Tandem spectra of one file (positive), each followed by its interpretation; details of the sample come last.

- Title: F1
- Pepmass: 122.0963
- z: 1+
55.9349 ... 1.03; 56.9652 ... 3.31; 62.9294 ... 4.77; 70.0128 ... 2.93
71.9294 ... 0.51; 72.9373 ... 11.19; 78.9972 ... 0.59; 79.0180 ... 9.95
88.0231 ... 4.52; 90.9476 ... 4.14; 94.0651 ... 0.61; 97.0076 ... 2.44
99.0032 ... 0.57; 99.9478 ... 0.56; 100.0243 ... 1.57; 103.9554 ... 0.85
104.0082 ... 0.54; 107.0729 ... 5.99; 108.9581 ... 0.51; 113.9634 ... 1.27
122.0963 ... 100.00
Ion formula probably C8H12N+. The call may need more than this one scan. Eluted at 727 s.

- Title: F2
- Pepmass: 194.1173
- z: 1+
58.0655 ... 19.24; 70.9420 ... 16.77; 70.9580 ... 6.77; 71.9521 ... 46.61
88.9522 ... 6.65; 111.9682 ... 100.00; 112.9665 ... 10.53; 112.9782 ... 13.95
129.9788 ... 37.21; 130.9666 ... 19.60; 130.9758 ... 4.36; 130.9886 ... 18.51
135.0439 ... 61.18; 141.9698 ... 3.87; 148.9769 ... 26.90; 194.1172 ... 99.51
C11H16NO2+; most likely C11H16NO2 as [M]+. No structure assigned. Some main peaks are unassigned, so the spectrum may be mixed. Eluted at 734 s.

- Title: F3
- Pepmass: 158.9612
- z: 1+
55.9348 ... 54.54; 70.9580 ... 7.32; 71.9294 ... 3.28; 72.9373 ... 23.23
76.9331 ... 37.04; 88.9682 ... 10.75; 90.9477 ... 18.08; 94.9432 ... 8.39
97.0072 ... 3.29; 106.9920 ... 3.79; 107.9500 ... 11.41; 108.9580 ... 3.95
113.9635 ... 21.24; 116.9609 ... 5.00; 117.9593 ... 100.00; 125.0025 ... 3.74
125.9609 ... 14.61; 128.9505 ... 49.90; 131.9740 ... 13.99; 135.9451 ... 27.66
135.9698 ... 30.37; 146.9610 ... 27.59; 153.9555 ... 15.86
Reads as inorganic or metal-containing ion. Eluted at 734 s.

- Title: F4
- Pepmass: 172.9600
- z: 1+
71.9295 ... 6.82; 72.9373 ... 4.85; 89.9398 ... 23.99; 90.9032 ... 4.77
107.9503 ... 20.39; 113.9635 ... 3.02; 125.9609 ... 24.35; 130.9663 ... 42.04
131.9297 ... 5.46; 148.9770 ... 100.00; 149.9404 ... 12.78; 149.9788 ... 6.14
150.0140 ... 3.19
Reads as inorganic or metal-containing ion. Eluted at 725 s.

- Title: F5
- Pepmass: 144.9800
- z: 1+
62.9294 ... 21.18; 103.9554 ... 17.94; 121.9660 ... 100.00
Reads as inorganic or metal-containing ion. A better scan would help confirm this. Eluted at 710 s.

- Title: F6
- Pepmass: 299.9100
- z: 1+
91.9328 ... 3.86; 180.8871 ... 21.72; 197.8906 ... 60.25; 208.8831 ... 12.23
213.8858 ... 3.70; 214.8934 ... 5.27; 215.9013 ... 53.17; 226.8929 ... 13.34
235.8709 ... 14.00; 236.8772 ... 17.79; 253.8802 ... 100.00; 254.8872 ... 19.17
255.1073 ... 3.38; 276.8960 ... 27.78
Reads as inorganic or metal-containing ion. Eluted at 732 s.

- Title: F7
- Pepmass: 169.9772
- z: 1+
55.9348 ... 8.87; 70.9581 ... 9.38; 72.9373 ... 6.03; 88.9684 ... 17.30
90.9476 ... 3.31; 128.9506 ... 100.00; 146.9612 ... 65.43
Reads as inorganic or metal-containing ion. Eluted at 726 s.

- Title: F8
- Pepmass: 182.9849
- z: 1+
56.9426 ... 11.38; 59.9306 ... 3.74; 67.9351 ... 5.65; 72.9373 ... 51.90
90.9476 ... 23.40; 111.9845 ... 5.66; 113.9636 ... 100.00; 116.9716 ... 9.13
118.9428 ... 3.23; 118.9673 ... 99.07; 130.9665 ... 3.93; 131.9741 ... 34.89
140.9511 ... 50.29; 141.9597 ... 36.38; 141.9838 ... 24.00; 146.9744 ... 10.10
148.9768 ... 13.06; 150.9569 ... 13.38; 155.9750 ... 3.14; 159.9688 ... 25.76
Reads as inorganic or metal-containing ion. Eluted at 735 s.

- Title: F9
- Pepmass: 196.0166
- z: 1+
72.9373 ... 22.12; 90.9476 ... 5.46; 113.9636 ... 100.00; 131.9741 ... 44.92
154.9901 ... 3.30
Reads as inorganic or metal-containing ion. Eluted at 730 s.

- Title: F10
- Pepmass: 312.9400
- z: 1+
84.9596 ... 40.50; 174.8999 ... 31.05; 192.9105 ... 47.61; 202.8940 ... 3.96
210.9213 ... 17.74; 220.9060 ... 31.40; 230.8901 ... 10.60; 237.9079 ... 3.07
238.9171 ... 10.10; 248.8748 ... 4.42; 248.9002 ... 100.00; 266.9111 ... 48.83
Reads as inorganic or metal-containing ion. Eluted at 729 s.

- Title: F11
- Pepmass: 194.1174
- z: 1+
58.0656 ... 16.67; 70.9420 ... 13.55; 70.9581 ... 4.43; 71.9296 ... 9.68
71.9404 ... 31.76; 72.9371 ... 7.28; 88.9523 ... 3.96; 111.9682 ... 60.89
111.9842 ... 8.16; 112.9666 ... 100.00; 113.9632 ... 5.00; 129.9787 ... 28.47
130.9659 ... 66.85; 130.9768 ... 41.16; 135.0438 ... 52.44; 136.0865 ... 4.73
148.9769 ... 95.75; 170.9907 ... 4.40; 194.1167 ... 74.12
Ion formula probably C11H16NO2+. Some main peaks are unassigned, so the spectrum may be mixed. Eluted at 712 s.

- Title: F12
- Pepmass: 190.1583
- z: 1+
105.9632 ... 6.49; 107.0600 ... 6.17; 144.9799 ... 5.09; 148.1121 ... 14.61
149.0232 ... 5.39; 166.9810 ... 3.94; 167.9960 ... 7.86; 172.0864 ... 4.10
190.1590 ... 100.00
The ion is C13H20N+. A better scan would help confirm this. Eluted at 718 s.

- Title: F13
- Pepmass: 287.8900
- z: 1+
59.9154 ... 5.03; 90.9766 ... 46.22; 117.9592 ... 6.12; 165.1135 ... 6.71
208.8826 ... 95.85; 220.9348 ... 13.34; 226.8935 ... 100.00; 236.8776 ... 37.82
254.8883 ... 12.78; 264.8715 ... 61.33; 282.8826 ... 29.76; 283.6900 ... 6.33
Reads as inorganic or metal-containing ion. Eluted at 715 s.

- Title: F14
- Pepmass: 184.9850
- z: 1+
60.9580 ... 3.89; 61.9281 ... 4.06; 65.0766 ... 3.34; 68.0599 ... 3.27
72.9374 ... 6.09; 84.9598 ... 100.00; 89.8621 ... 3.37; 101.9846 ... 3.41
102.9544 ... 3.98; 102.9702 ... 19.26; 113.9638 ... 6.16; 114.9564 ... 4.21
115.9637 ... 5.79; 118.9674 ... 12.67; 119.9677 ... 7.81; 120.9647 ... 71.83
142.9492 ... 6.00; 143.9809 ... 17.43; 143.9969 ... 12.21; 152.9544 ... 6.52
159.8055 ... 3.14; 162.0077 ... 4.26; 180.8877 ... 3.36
Reads as inorganic or metal-containing ion. Eluted at 725 s.

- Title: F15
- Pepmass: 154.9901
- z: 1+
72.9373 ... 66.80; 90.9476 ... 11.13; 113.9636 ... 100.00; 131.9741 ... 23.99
Reads as inorganic or metal-containing ion. Eluted at 726 s.

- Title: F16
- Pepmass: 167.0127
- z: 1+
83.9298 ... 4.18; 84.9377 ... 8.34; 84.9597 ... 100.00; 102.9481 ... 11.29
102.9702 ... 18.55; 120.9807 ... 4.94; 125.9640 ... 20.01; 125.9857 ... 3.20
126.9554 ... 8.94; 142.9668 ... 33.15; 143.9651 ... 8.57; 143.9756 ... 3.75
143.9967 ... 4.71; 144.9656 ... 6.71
Reads as inorganic or metal-containing ion. Eluted at 730 s.

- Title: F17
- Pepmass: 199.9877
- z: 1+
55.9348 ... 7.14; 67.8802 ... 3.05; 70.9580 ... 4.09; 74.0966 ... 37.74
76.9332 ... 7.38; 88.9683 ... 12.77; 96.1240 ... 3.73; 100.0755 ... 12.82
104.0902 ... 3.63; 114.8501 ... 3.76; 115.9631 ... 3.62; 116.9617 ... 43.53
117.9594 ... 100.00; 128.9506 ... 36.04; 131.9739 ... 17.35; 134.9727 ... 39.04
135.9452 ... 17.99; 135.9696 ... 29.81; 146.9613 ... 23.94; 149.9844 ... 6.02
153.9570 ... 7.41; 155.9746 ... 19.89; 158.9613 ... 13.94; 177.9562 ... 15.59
Reads as inorganic or metal-containing ion. Eluted at 721 s.

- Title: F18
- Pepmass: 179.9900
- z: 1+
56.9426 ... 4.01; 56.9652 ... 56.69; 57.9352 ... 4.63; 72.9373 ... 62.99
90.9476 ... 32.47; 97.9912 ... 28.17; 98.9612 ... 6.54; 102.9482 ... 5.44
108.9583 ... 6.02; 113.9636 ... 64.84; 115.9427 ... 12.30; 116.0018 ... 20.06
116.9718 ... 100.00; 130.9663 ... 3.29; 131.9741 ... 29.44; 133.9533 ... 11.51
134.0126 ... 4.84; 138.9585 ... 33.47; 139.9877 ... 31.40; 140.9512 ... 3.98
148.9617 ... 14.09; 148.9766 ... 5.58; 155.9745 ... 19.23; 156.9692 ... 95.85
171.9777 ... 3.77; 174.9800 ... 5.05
Reads as inorganic or metal-containing ion. Eluted at 725 s.

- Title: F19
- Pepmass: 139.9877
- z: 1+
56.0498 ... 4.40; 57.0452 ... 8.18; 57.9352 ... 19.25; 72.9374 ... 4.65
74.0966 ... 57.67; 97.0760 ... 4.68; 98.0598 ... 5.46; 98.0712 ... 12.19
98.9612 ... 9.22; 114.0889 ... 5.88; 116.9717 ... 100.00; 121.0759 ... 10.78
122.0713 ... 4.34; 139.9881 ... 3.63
Reads as nickel adduct ion (NiC4H6N2+). Eluted at 705 s.

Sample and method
Mass spectrometer: Q Exactive
Run type: blank
Method: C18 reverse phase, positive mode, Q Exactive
Dataset: CMI - SEED - Cecum Metabolomics
